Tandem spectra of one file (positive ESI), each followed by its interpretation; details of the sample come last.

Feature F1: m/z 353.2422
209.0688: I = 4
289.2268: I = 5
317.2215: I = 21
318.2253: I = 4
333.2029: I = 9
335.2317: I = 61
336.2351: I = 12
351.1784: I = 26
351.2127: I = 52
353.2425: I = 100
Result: Ion C19H33N2O4+, likely [M+H]+ of C19H32N2O4; structure open. It comes off at 3.8 min.

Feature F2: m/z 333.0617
105.0332: I = 31 C7H5O+
149.0597: I = 64 C9H9O2+
173.0488: I = 11
181.0467: I = 11
191.0588: I = 23
197.0113: I = 19
209.0685: I = 31
215.0217: I = 21
331.1503: I = 16
333.0620: I = 100 C12H14N4NaO4S+ precursor
Result: Likely Sulfadimethoxine, COc1cc(NS(=O)(=O)c2ccc(N)cc2)nc(OC)n1 (C12H14N4O4S, [M+Na]+). Another ion of the same compound would help confirm this. Confidence 0.74. It comes off at 3.9 min.

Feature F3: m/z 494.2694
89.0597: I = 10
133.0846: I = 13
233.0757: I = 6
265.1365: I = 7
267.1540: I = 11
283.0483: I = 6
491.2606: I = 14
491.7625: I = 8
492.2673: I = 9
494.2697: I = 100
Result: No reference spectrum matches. No formula scored well. By mass alone: 89.0597 C4H9O2+. It comes off at 3.9 min.

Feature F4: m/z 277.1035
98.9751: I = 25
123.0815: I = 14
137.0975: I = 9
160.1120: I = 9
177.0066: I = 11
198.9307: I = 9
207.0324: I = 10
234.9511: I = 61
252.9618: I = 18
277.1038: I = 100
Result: Reads as inorganic or metal-containing ion. A better scan would help confirm this. Confidence 0.75. It comes off at 3.9 min.

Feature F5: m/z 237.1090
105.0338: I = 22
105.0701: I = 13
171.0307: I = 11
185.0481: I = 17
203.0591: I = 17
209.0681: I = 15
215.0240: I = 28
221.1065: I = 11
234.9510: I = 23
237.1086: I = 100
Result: Ion formula C11H18NaO4+; adduct and structure open. Another ion of the same compound would help confirm this. It comes off at 3.9 min.

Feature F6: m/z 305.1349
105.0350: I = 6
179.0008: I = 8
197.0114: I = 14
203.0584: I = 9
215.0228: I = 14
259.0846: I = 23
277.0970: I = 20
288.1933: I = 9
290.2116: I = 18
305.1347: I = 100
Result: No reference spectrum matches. No formula scored well. It comes off at 3.9 min.

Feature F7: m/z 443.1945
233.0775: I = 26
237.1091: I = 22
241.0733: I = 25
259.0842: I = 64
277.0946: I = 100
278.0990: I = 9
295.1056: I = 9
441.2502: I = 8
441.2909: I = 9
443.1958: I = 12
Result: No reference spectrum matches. Formula candidates: C22H27N4O6+, score 0.09. It comes off at 4.0 min.

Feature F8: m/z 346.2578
60.0463: I = 46 C2H6NO+
99.0796: I = 40 C6H11O+
109.1016: I = 62 C8H13+
125.0956: I = 51 C8H13O+
142.1222: I = 79 C8H16NO+
155.1069: I = 93 C9H15O2+
160.1331: I = 56 C8H18NO2+
173.1163: I = 78 C9H17O3+
196.1328: I = 100
346.2573: I = 51 C18H36NO5+ precursor
Result: Best ion formula, uncertain: C18H36NO5+. A better scan would help confirm this. Confidence 0.82. It comes off at 4.0 min.

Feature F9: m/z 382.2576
179.1284: I = 3 C8H19O4+
247.0842: I = 2
262.2152: I = 6 C17H28NO+
290.2108: I = 62 C18H28NO2+ (loss of C3H8O3)
291.2141: I = 11
308.2198: I = 13 C18H30NO3+ (loss of C3H6O2)
309.2235: I = 2
364.2469: I = 2
380.2079: I = 2
382.2582: I = 100 C21H36NO5+ precursor
Result: Best ion formula, uncertain: C21H36NO5+. Confidence 0.67. It comes off at 4.0 min.
Possible structures for C21H35NO5 [M+H]+ (probability): 2,3-dihydroxypropyl 4-(11-hydroxyundecylamino)benzoate, O=C(OCC(O)CO)c1ccc(NCCCCCCCCCCCO)cc1 15% | not listed 85%

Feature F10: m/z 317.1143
98.9757: I = 22
105.0337: I = 43 C7H5O+
107.0491: I = 45 C7H7O+
149.0590: I = 100 C9H9O2+
150.0625: I = 11
158.9961: I = 16
177.0064: I = 11
201.0055: I = 12
219.0168: I = 10
315.1776: I = 12
Result: Ion C15H22ClO5+, likely [M+H]+ of C15H21ClO5; structure open. Confidence 0.84. It comes off at 4.1 min.
Possible structures for C15H21ClO5 [M+H]+ (probability): 2-[2-[2-(2-chloroethoxy)ethoxy]ethoxy]ethyl benzoate, O=C(OCCOCCOCCOCCCl)c1ccccc1 (in silico) 13% | not listed 87%

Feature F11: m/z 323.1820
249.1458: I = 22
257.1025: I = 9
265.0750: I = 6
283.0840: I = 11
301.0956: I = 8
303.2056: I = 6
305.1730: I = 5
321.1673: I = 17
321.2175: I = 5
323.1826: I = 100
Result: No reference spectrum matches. No formula scored well. Neutral losses: H2O to 305.1730. It comes off at 4.1 min.

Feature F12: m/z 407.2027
233.1125: I = 12 C12H18NaO3+
237.1590: I = 9
251.1248: I = 100 C12H20NaO4+
252.1252: I = 10
265.1405: I = 11 C13H22NaO4+
293.1350: I = 22 C14H22NaO5+
389.1901: I = 15 C20H30NaO6+ (loss of H2O)
405.1884: I = 30
405.2235: I = 28
407.2034: I = 96 C20H32NaO7+ precursor
Result: Best ion formula, uncertain: C20H32NaO7+. Confidence 0.69. It comes off at 4.2 min.

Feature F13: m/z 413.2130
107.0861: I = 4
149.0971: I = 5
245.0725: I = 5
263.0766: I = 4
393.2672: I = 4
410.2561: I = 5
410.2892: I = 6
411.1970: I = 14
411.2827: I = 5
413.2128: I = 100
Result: Best ion formula, uncertain: C19H34NaO8+. Another ion of the same compound would help confirm this. It comes off at 4.4 min.

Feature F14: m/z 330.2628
105.0328: I = 27 C7H5O+
109.1019: I = 17 C8H13+
144.1375: I = 100 C8H18NO+
145.1408: I = 11
149.0594: I = 86 C9H9O2+
158.1542: I = 18 C9H20NO+
166.1234: I = 42 C10H16NO+
184.1320: I = 88 C10H18NO2+
202.1425: I = 17 C10H20NO3+
209.1173: I = 12
Result: Ion C18H36NO4+, likely [M+H]+ of C18H35NO4; structure open. Confidence 0.74. It comes off at 4.4 min.

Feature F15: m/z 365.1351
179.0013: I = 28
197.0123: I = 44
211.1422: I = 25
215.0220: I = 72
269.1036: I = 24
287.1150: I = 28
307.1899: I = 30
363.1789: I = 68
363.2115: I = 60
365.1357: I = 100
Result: Ion formula C20H22NaO5+; adduct and structure open. Another ion of the same compound would help confirm this. Some main peaks are unassigned, so the spectrum may be mixed. It comes off at 4.5 min.

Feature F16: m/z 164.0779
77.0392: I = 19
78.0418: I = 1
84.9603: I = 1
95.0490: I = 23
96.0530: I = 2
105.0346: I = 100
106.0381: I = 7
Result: Best ion formula, uncertain: C10H11O2+. What was isolated is the M+1 isotope of that ion. Confidence 0.87. It comes off at 4.5 min.

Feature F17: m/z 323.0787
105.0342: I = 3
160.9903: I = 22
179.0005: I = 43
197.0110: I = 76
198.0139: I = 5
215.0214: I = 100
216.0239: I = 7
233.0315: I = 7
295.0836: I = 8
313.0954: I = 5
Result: Reads as metal adduct ion. Confidence 0.58. It comes off at 4.6 min.

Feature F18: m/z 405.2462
97.1010: I = 55 C7H13+
107.0848: I = 23 C8H11+
125.0955: I = 100 C8H13O+
171.1010: I = 50 C9H15O3+
189.1115: I = 65 C9H17O4+
217.1418: I = 59 C11H21O4+
227.1266: I = 60 C12H19O4+
245.1374: I = 71 C12H21O5+
387.2361: I = 53 C20H35O7+ (loss of H2O)
403.2048: I = 17
Result: Best ion formula, uncertain: C20H37O8+. It comes off at 4.7 min.

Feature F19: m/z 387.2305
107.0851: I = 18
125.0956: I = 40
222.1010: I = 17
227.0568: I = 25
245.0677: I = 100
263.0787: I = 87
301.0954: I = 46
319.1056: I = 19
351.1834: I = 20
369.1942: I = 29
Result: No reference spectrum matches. No formula scored well. It comes off at 4.7 min.

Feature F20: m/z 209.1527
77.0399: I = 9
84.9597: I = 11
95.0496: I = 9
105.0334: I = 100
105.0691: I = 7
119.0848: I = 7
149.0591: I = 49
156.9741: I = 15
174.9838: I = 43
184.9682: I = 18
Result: Ion formula C13H21O2+; adduct and structure open. A better scan would help confirm this. Some main peaks are unassigned, so the spectrum may be mixed. It comes off at 4.7 min.

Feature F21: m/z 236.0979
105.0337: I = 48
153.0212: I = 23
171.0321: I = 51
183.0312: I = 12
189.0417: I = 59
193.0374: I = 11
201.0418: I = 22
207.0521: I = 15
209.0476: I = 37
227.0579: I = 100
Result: Likely calcium adduct ion: CaC11H18NO2+. Confidence 0.69. It comes off at 4.8 min.

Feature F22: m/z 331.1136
97.0634: I = 11
105.0326: I = 22
107.0844: I = 11
133.1003: I = 11
149.0589: I = 68
177.0879: I = 11 C9H14NaO2+
227.0587: I = 11
245.0681: I = 21
263.0818: I = 11
331.1145: I = 100 C16H20NaO6+ precursor
Result: Ion C16H20NaO6+, likely [M+Na]+ of C16H20O6; structure open. A better scan would help confirm this. Confidence 0.76. It comes off at 4.8 min.
Possible structures for C16H20O6 [M+Na]+ (probability): 2-[2-(2-prop-2-enoyloxyethoxy)ethoxy]ethyl benzoate, C=CC(=O)OCCOCCOCCOC(=O)c1ccccc1 7% | CCOC(=O)CC1(C2(c3ccccc3)OCCO2)OCCO1 6% | not listed 87%

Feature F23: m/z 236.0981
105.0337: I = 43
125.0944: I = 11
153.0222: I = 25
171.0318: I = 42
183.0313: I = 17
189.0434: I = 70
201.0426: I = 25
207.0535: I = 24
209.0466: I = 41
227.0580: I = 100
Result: Likely calcium adduct ion: CaC11H18NO2+. Confidence 0.69. It comes off at 4.8 min.

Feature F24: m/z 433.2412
97.1009: I = 18 C7H13+
107.0844: I = 8 C8H11+
125.0953: I = 51 C8H13O+
171.1010: I = 28 C9H15O3+
189.1111: I = 39 C9H17O4+
227.1265: I = 100 C12H19O4+
228.1304: I = 13
245.1371: I = 55 C12H21O5+
397.2206: I = 13 C21H33O7+ (loss of 2 H2O)
415.2309: I = 18 C21H35O8+ (loss of H2O)
Result: Best ion formula, uncertain: C21H37O9+. It comes off at 4.8 min.

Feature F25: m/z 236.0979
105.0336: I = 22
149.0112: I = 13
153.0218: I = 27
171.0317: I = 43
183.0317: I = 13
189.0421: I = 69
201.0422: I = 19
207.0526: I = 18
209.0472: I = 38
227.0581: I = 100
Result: Likely calcium adduct ion: CaC11H18NO2+. Confidence 0.69. It comes off at 4.8 min.

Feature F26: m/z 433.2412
97.1012: I = 23 C7H13+
125.0955: I = 52 C8H13O+
153.0902: I = 7 C9H13O2+
171.1003: I = 29 C9H15O3+
189.1113: I = 36 C9H17O4+
227.1266: I = 100 C12H19O4+
228.1299: I = 15
245.1367: I = 52 C12H21O5+
397.2213: I = 11 C21H33O7+ (loss of 2 H2O)
415.2301: I = 17 C21H35O8+ (loss of H2O)
Result: Best ion formula, uncertain: C21H37O9+. It comes off at 4.8 min.

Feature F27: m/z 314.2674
105.0324: I = 40 C7H5O+
149.0589: I = 100
150.0621: I = 9
154.1220: I = 15 C9H16NO+
209.0581: I = 12
245.0696: I = 11
263.0789: I = 8
278.2467: I = 36 C18H32NO+ (loss of 2 H2O)
296.2577: I = 65 C18H34NO2+ (loss of H2O)
314.2680: I = 35 C18H36NO3+ precursor
Result: Ion C18H36NO3+, likely [M+H]+ of C18H35NO3; structure open. Confidence 0.81. It comes off at 4.9 min.

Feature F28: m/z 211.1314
77.0387: I = 5 C6H5+
81.0341: I = 7 C5H5O+
81.0698: I = 8 C6H9+
84.9597: I = 13
95.0491: I = 11 C6H7O+
105.0336: I = 100 C7H5O+
149.0589: I = 48 C9H9O2+ (loss of C3H10O)
150.0624: I = 9
175.0261: I = 7
203.0570: I = 5
Result: Ion formula C12H19O3+; adduct and structure open. A better scan would help confirm this. Confidence 0.98. It comes off at 4.9 min.
Possible structures for C12H18O3 [M+H]+ (probability): Jasmonic acid, CCC=CCC1C(=O)CCC1CC(=O)O 15% | 2-furan-octanoic acid, O=C(O)CCCCCCCc1ccco1 3% | not listed 82%

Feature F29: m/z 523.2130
117.0699: I = 21 C9H9+
201.1271: I = 19
261.1108: I = 11
343.1511: I = 16 C18H24NaO5+
403.1704: I = 30 C20H28NaO7+
463.1920: I = 86 C22H32NaO9+ (loss of C2H4O2)
464.1955: I = 19
520.2976: I = 37
521.3395: I = 69
523.2125: I = 100 C24H36NaO11+ precursor
Result: Ion C24H36NaO11+, likely [M+Na]+ of C24H36O11; structure open. A better scan would help confirm this. Confidence 0.86. It comes off at 5.0 min.

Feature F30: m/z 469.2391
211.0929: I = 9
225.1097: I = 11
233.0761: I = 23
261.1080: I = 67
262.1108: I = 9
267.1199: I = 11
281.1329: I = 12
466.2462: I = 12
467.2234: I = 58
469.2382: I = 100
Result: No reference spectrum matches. No formula scored well. It comes off at 5.0 min.

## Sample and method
Organism or sample type: Homo sapiens
Instrument: impact
Material: Stool
Method: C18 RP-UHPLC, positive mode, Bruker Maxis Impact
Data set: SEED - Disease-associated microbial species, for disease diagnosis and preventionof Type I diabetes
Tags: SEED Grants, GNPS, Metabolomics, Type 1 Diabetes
